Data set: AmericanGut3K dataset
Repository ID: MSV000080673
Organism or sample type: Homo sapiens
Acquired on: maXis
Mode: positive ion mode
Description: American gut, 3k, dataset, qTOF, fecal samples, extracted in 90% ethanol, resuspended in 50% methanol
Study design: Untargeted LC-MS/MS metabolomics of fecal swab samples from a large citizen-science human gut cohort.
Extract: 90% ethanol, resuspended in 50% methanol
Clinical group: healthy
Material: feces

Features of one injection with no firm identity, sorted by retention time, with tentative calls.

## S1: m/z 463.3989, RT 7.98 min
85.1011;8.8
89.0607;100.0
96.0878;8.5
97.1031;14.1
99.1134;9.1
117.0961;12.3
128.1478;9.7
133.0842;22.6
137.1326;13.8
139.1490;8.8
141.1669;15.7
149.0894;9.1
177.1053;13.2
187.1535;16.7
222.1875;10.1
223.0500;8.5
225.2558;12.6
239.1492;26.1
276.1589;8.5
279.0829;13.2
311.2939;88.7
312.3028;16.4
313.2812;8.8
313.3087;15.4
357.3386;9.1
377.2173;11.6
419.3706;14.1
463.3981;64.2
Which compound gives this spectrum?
Tentative composition C26H55O6+.
Structure candidates for C26H54O6 [M+H]+, most likely first: 0.15 2-[2-[2-[2-(2-hexadecoxyethoxy)ethoxy]ethoxy]ethoxy]ethanol, CCCCCCCCCCCCCCCCOCCOCCOCCOCCOCCO; 0.05 CCCCCCCCC(CCCCCC)COCCOCCOCCOCCOCCO; 0.05 CCCCCCCCCCCCOCCOCCOCCOCCOCCOCCCC; 0.04 CCCCCCCCCCOCCOCCOCCOCCOCCOCCCCCC; 0.71 something else

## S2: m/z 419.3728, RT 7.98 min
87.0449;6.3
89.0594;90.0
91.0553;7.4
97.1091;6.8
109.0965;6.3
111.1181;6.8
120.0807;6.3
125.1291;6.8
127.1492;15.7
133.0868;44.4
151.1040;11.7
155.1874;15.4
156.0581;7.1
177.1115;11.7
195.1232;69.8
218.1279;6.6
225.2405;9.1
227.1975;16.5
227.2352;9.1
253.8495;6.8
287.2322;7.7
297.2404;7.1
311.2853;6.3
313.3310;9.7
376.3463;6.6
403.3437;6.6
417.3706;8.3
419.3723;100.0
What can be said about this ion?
Tentative composition C24H51O5+.
Structure candidates for C24H50O5 [M+H]+, most likely first: 0.39 2-[2-[2-(2-hexadecoxyethoxy)ethoxy]ethoxy]ethanol, CCCCCCCCCCCCCCCCOCCOCCOCCOCCO; 0.61 something else

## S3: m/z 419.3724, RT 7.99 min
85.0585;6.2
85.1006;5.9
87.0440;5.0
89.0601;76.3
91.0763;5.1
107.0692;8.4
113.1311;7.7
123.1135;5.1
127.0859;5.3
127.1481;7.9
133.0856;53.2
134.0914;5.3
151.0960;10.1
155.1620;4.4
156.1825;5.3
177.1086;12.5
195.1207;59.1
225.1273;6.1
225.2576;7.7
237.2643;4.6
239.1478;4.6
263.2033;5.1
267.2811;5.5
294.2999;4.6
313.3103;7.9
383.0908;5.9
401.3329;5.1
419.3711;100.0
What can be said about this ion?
Tentative composition C24H51O5+. Class: Organooxygen compounds.
Structure candidates for C24H50O5 [M+H]+, most likely first: 0.39 2-[2-[2-(2-hexadecoxyethoxy)ethoxy]ethoxy]ethanol, CCCCCCCCCCCCCCCCOCCOCCOCCOCCO; 0.61 something else

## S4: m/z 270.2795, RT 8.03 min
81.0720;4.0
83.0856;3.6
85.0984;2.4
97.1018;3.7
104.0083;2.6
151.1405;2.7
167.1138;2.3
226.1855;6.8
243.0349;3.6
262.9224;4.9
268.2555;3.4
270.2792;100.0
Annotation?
The ion is C17H36NO+. A better scan would help confirm this.

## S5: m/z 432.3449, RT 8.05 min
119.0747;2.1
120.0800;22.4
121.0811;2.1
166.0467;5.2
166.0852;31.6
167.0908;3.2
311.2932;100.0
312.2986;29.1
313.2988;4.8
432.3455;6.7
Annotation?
The ion is C27H46NO3+. A better scan would help confirm this.

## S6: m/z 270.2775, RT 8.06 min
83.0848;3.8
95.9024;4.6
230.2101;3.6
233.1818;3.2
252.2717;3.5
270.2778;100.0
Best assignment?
Tentative composition C17H36NO+.

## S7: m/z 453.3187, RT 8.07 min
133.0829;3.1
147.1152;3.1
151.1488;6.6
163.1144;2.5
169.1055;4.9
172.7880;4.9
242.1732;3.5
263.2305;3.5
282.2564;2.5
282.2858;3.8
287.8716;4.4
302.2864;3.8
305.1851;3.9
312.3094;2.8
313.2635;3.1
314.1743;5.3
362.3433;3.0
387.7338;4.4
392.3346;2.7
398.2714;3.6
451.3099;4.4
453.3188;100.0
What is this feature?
Tentative composition C26H45O6+. A better scan would help confirm this.

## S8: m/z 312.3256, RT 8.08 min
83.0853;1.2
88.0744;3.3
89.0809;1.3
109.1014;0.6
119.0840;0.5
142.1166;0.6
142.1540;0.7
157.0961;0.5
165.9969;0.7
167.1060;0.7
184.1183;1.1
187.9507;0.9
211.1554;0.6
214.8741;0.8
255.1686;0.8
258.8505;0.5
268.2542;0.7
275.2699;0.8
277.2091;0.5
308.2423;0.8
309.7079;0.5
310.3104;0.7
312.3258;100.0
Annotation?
Tentative composition C20H42NO+.

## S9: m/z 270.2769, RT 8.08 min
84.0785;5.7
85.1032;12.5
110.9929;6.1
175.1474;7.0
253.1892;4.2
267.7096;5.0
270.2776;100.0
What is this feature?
The ion is C17H36NO+. A better scan would help confirm this.

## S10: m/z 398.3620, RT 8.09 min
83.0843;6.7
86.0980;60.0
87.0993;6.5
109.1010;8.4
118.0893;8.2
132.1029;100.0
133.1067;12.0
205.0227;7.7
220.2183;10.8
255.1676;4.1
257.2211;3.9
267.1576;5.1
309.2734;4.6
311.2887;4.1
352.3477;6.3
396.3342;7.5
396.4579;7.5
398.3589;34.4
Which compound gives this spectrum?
[M+H]+ of C24H47NO3; a weak lead is 4-methyl-2-(octadecanoylamino)pentanoic acid, CCCCCCCCCCCCCCCCCC(=O)NC(CC(C)C)C(=O)O or something close to it. Class: Carboxylic acids and derivatives. A better scan would help confirm this.
Structure candidates for C24H47NO3 [M+H]+, most likely first: 0.53 4-methyl-2-(octadecanoylamino)pentanoic acid, CCCCCCCCCCCCCCCCCC(=O)NC(CC(C)C)C(=O)O; 0.06 2-(octadecanoylamino)hexanoic acid, CCCCCCCCCCCCCCCCCC(=O)NC(CCCC)C(=O)O; 0.41 something else

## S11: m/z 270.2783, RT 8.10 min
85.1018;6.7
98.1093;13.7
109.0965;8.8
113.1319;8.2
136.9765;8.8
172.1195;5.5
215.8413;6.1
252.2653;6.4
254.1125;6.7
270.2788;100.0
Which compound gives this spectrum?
Tentative composition C17H36NO+.

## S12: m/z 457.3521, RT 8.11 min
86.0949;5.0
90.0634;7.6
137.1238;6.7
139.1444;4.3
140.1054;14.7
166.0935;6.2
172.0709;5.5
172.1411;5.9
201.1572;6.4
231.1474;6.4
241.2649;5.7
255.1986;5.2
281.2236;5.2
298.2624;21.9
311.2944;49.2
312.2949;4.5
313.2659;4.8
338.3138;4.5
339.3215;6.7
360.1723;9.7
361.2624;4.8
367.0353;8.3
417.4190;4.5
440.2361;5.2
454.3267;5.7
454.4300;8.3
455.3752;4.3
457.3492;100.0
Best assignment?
Neutral losses: C6H10O4 to 311.2944. Small ions: 86.0949 C5H12N+. Formula: undetermined. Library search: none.

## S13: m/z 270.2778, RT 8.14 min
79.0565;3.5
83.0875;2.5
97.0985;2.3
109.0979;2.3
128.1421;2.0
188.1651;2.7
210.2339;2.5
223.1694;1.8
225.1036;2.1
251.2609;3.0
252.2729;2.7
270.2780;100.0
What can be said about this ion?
The ion is C17H36NO+. A better scan would help confirm this.

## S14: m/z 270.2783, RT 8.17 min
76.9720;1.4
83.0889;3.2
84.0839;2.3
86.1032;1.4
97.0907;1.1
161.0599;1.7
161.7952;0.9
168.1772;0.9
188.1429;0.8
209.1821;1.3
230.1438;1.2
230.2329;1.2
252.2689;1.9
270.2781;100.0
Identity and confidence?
Neutral losses: H2O to 252.2689. The ion is C17H36NO+. A better scan would help confirm this.

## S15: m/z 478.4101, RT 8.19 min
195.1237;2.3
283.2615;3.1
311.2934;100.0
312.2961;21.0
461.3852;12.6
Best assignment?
Neutral losses: NH3 to 461.3852. The ion is C26H56NO6+. Some main peaks are unassigned, so the spectrum may be mixed.

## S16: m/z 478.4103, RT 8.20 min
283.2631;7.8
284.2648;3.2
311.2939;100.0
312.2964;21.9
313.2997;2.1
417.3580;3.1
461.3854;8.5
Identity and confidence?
The ion is C26H56NO6+. Some main peaks are unassigned, so the spectrum may be mixed.

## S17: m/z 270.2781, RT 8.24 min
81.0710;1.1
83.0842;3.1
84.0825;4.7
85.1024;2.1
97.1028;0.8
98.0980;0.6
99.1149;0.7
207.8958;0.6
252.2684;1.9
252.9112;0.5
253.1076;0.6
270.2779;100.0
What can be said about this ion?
Neutral losses: H2O to 252.2684. Likely formula C17H35NO ([M+H]+, ion C17H36NO+).

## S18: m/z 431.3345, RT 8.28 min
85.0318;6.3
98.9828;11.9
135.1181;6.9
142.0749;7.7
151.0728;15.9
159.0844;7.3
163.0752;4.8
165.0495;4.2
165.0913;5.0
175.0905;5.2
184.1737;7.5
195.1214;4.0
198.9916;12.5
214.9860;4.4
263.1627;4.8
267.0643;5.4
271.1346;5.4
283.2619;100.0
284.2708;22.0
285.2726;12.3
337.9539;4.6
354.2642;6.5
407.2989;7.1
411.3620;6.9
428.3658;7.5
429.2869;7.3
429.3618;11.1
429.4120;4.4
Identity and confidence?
Tentative composition C24H47O6+. A better scan would help confirm this.

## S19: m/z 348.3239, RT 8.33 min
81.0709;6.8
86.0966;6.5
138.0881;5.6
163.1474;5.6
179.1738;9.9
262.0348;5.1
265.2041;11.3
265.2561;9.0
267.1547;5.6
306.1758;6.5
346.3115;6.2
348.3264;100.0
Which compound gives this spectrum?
Tentative composition C23H42NO+. A better scan would help confirm this.
